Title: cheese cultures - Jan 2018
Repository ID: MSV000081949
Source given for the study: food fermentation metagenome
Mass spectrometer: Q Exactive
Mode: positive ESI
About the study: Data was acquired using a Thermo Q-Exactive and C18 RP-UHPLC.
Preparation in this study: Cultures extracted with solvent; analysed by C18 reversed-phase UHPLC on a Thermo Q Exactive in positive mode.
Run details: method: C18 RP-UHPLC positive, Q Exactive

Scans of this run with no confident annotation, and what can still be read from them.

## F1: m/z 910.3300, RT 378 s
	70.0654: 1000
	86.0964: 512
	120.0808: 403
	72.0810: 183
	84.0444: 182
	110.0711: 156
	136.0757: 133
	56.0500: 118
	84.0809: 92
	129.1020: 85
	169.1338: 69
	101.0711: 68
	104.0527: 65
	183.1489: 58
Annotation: Fragments with one fitting formula: 120.0808 C8H10N+, 86.0964 C5H12N+, 84.0444 C4H6NO+, 72.0810 C4H10N+, 70.0654 C4H8N+. Commonly read as 120.0808 (phenylalanine immonium), 86.0964 (leucine or isoleucine immonium), 84.0444 (glutamate or glutamine fragment), though other structures fit.

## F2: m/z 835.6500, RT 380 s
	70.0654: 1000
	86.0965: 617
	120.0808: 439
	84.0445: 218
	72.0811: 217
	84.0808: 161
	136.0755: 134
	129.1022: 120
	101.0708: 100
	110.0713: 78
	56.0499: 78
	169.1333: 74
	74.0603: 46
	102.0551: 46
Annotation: Fragments with one fitting formula: 120.0808 C8H10N+, 86.0965 C5H12N+, 84.0445 C4H6NO+, 72.0811 C4H10N+, 70.0654 C4H8N+. Commonly read as 120.0808 (phenylalanine immonium), 86.0965 (leucine or isoleucine immonium), 84.0445 (glutamate or glutamine fragment), though other structures fit.

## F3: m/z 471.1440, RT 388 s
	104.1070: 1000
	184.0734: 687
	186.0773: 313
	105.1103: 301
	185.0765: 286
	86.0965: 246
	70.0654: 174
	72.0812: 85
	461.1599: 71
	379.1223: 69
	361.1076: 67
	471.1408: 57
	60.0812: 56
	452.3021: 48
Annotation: Fragments with one fitting formula: 104.1070 C5H14NO+, 86.0965 C5H12N+, 72.0812 C4H10N+, 70.0654 C4H8N+, 60.0812 C3H10N+. Commonly read as 104.1070 (choline), 70.0654 (proline immonium), though other structures fit.

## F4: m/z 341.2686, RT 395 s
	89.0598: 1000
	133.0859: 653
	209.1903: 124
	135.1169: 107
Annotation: Fragments: 209.1903 C14H25O+, 135.1169 C10H15+. Likely formula C20H36O4 ([M+H]+, ion C20H37O4+).

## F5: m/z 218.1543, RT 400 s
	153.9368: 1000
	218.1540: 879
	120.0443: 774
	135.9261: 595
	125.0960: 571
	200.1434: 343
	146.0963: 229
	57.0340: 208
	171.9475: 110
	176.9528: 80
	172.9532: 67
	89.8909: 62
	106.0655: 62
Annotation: Losses from the precursor: H2O to 200.1434. Fragment formulas: 200.1434 C14H18N+, 146.0963 C10H12N+, 125.0960 C8H13O+, 120.0443 C7H6NO+, 106.0655 C7H8N+, 57.0340 C3H5O+. Composition C14H20NO+; not identified further.

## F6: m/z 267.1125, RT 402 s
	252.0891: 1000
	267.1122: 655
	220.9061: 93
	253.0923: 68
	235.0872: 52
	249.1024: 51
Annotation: Assigned ions: 249.1024 C16H13N2O+, 235.0872 C15H11N2O+. [M+H]+ of C16H14N2O2; best candidate, uncertain: 1,4-bis(methylamino)anthracene-9,10-dione, CNc1ccc(NC)c2c1C(=O)c1ccccc1C2=O. Class: Anthracenes.
Ranked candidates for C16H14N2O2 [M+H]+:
1,4-bis(methylamino)anthracene-9,10-dione, CNc1ccc(NC)c2c1C(=O)c1ccccc1C2=O 0.62
other 0.38

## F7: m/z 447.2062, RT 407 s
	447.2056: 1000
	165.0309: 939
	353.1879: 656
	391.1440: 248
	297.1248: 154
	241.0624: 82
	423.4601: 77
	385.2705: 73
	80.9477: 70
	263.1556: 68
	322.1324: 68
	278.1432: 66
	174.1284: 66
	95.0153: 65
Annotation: Losses from the precursor: C4H8 to 391.1440. Fragments with one fitting formula: 174.1284 C12H16N+.

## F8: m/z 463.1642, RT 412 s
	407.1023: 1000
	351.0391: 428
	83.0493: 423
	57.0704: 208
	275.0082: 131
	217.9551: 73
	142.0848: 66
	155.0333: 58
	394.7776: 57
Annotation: Losses from the precursor: C4H8 to 407.1023. Assigned ions: 407.1023 C16H25O8P2+, 351.0391 C12H17O8P2+, 83.0493 C5H7O+, 57.0704 C4H9+. Likely formula C20H32O8P2 ([M+H]+, ion C20H33O8P2+).
Ranked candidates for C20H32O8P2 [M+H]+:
COP1(=O)OCC2(CO1)COP(=O)(Oc1ccc(C(C)(C)C)cc1C(C)(C)C)OC2 (in silico) 0.16
other 0.84

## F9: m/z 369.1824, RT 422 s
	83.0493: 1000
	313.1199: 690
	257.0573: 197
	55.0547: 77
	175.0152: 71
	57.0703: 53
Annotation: Losses from the precursor: C4H8 to 313.1199. Main product ions: 313.1199 C15H22O5P+, 257.0573 C11H14O5P+, 175.0152 C6H8O4P+, 83.0493 C5H7O+, 57.0703 C4H9+, 55.0547 C4H7+. Best ion formula, uncertain: C19H30O5P+.
Ranked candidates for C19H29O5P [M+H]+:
CC(C)(C)c1ccc(OP2(=O)OCC3(COC3)CO2)c(C(C)(C)C)c1 (in silico) 0.14
other 0.86

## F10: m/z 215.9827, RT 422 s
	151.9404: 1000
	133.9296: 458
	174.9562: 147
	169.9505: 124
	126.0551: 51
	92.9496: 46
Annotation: Likely inorganic or metal-containing ion.

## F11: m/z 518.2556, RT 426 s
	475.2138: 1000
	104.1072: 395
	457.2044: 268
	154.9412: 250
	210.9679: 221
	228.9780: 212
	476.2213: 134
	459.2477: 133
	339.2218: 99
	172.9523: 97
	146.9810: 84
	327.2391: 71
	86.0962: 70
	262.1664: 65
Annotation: Fragments with one fitting formula: 104.1072 C5H14NO+, 86.0962 C5H12N+. Commonly read as 104.1072 (choline), though other structures fit.

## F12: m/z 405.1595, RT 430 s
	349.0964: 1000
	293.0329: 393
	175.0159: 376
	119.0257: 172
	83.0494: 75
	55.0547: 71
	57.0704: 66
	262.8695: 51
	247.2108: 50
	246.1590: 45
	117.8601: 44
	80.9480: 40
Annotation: Losses from the precursor: C4H8 to 349.0964. Fragments with one fitting formula: 83.0494 C5H7O+, 57.0704 C4H9+, 55.0547 C4H7+.

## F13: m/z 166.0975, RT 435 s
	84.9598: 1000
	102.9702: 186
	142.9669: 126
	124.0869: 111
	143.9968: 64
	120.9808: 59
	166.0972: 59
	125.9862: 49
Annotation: Losses from the precursor: C2H2O to 124.0869. Best ion formula, uncertain: C8H12N3O+. This ion alone may not settle the call. Much of the strong signal is not assigned to this ion.

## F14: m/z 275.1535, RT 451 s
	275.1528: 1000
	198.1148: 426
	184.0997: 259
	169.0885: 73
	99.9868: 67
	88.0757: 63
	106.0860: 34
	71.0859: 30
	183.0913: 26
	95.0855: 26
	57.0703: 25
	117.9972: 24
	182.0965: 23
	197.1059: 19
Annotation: Peaks explained: 183.0913 C12H11N2+, 95.0855 C7H11+, 71.0859 C5H11+, 57.0703 C4H9+. Likely formula C19H18N2 ([M+H]+, ion C19H19N2+).
Ranked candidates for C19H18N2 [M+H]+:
PTPD, Cc1ccccc1Nc1ccc(Nc2ccccc2)cc1 0.13
4-N-(4-methylphenyl)-1-N-phenylbenzene-1,4-diamine, Cc1ccc(Nc2ccc(Nc3ccccc3)cc2)cc1 0.09
4-N-(3-methylphenyl)-1-N-phenylbenzene-1,4-diamine, Cc1cccc(Nc2ccc(Nc3ccccc3)cc2)c1 0.05
other 0.73

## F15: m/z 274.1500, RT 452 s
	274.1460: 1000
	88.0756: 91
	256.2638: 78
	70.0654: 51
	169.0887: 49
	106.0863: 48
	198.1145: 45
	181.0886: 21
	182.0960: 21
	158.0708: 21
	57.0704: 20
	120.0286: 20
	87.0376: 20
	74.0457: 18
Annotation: Fragments with one fitting formula: 106.0863 C4H12NO2+, 70.0654 C4H8N+, 57.0704 C4H9+. Commonly read as 70.0654 (proline immonium), though other structures fit.

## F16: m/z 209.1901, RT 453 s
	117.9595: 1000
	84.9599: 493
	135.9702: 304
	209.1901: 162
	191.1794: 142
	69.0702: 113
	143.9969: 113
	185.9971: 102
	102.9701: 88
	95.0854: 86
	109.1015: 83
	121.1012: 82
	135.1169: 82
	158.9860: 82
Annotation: Losses from the precursor: H2O to 191.1794. Composition C14H25O+; not identified further. This scan alone may not settle the call. Much of the strong signal is not assigned to this ion.

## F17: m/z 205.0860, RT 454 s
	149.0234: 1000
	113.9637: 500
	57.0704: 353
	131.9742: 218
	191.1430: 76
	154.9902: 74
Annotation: Losses from the precursor: C4H8 to 149.0234. Main product ions: 149.0234 C8H5O3+, 57.0704 C4H9+. [M+H-H2O]+ of C12H14O4, probably Monobutyl phthalate, CCCCOC(=O)c1ccccc1C(=O)O.
Ranked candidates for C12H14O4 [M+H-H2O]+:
Monobutyl phthalate, CCCCOC(=O)c1ccccc1C(=O)O 0.74
other 0.26

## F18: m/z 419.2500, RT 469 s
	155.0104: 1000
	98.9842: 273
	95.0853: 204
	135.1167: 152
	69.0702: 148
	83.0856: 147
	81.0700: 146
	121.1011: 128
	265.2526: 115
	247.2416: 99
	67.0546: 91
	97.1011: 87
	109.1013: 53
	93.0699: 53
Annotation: Fragments with one fitting formula: 135.1167 C10H15+, 95.0853 C7H11+, 83.0856 C6H11+, 81.0700 C6H9+, 69.0702 C5H9+.

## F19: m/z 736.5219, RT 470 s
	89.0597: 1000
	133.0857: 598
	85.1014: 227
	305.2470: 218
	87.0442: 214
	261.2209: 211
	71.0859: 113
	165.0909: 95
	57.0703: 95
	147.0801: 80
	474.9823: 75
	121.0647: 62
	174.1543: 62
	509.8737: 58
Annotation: Fragment formulas: 305.2470 C20H33O2+, 133.0857 C6H13O3+, 89.0597 C4H9O2+, 85.1014 C6H13+. Likely formula C38H70O12 ([M+NH4]+, ion C38H74NO12+).
Ranked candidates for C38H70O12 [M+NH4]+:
CCCCCCCCCCc1ccc(OCCOCCOCCOCCOCCOCCOCCOCCOCCOCCOCCO)cc1 (in silico) 0.16
other 0.84

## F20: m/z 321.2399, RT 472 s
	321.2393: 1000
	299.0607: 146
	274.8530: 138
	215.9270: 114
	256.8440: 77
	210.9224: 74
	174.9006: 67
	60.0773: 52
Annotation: Composition C18H34NaO3+; not identified further. This ion alone may not settle the call.

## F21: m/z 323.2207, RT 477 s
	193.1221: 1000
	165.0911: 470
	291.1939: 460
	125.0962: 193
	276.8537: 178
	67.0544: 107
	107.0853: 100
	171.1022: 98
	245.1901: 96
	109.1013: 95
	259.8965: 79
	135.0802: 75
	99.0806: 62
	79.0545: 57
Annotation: Losses from the precursor: CH4O to 291.1939. Fragments: 193.1221 C12H17O2+, 165.0911 C10H13O2+, 125.0962 C8H13O+, 67.0544 C5H7+. Likely formula C19H30O4 ([M+H]+, ion C19H31O4+).

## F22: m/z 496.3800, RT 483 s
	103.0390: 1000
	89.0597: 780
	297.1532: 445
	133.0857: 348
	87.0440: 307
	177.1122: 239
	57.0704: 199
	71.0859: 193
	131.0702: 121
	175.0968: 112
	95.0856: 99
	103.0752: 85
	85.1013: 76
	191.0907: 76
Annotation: Fragments with one fitting formula: 133.0857 C6H13O3+, 103.0390 C4H7O3+, 89.0597 C4H9O2+, 87.0440 C4H7O2+, 57.0704 C4H9+. Commonly read as 133.0857 (polyethylene glycol unit), 89.0597 (polyethylene glycol unit), though other structures fit.

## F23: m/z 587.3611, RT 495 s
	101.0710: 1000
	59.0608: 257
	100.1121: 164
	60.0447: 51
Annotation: Fragments with one fitting formula: 101.0710 C4H9N2O+, 100.1121 C6H14N+, 60.0447 C2H6NO+, 59.0608 C2H7N2+.

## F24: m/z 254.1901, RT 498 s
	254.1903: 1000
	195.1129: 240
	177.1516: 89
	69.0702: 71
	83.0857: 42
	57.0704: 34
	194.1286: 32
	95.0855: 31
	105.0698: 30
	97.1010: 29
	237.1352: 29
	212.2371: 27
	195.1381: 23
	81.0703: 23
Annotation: Best ion formula, uncertain: C18H24N+. This ion alone may not settle the call.

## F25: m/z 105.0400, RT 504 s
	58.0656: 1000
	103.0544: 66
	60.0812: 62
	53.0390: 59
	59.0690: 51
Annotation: Unassigned.

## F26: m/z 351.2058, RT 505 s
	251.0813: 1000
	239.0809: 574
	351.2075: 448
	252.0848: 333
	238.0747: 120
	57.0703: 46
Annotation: Peaks explained: 251.0813 C15H11N2O2+, 239.0809 C14H11N2O2+, 57.0703 C4H9+. Likely 1,4-Bis(butylamino)anthracene-9,10-dione, CCCCNc1ccc(NCCCC)c2c1C(=O)c1ccccc1C2=O or a close isomer (C22H26N2O2, [M+H]+). Class: Anthracenes.
Ranked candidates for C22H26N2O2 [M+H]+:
1,4-Bis(butylamino)anthracene-9,10-dione, CCCCNc1ccc(NCCCC)c2c1C(=O)c1ccccc1C2=O 0.17
1-amino-4-(octylamino)anthracene-9,10-dione, CCCCCCCCNc1ccc(N)c2c1C(=O)c1ccccc1C2=O 0.16
other 0.67

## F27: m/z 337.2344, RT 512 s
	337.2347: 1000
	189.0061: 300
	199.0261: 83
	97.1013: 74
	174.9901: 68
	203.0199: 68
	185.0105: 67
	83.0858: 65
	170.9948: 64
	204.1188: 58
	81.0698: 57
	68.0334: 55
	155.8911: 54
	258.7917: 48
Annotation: Fragments with one fitting formula: 97.1013 C7H13+, 83.0858 C6H11+, 81.0698 C6H9+.

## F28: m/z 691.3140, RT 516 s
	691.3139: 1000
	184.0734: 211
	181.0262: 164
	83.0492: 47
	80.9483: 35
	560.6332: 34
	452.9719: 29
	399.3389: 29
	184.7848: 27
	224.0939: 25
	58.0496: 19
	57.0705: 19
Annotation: Fragments with one fitting formula: 83.0492 C5H7O+, 57.0705 C4H9+.

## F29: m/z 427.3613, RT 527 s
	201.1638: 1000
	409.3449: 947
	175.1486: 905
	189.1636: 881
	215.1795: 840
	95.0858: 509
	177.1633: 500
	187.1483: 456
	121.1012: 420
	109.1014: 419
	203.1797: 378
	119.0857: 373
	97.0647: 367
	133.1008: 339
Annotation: Fragments with one fitting formula: 121.1012 C9H13+, 119.0857 C9H11+, 109.1014 C8H13+, 97.0647 C6H9O+, 95.0858 C7H11+.
